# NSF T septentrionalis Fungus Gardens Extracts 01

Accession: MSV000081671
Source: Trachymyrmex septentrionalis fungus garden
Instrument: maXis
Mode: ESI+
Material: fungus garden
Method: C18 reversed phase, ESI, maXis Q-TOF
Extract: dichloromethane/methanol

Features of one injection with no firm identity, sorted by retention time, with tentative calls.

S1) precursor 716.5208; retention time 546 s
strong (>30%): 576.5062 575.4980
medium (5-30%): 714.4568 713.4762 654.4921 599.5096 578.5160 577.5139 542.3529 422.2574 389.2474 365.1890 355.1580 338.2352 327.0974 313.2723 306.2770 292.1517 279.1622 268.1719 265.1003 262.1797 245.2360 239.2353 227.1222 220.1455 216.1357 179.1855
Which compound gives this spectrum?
Composition C39H75NO8P+; not identified further.

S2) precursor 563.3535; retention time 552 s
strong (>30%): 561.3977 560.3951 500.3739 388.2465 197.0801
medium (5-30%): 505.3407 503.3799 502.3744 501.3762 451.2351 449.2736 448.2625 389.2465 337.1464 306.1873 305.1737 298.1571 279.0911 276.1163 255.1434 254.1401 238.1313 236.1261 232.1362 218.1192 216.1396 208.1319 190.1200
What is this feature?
Best ion formula, uncertain: C30H52NaO8+. A better scan would help confirm this.

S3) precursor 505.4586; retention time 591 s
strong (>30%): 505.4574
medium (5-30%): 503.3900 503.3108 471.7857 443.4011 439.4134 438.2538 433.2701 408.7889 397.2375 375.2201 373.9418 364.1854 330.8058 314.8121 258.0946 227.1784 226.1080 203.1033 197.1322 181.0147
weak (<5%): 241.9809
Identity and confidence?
Best ion formula, uncertain: C31H62NaO3+. This ion alone may not settle the call.

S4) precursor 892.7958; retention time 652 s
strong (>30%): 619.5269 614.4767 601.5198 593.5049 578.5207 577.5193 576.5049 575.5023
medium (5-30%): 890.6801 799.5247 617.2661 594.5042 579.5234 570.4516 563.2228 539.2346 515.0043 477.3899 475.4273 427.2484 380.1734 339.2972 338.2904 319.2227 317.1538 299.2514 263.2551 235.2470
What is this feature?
Best ion formula, uncertain: C55H106NO7+.

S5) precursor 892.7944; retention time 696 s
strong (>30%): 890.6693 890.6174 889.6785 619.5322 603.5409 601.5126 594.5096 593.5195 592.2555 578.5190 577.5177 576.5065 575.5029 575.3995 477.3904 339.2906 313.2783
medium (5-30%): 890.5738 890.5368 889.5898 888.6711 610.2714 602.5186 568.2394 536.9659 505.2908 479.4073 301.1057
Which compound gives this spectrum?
Best ion formula, uncertain: C55H106NO7+.

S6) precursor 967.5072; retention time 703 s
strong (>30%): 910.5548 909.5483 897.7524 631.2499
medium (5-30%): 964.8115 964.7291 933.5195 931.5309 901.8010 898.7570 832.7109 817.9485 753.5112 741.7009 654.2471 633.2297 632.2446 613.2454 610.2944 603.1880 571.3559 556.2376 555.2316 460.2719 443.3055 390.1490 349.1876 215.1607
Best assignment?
Mass differences fit H2S to 933.5195, HCl to 931.5309.

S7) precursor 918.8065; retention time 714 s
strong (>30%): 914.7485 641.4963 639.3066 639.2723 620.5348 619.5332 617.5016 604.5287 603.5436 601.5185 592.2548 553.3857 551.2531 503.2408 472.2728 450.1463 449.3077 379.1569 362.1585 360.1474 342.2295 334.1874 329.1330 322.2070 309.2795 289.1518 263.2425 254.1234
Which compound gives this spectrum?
Best ion formula, uncertain: C57H106NO7+. What was isolated is the M+2 isotope of that ion.
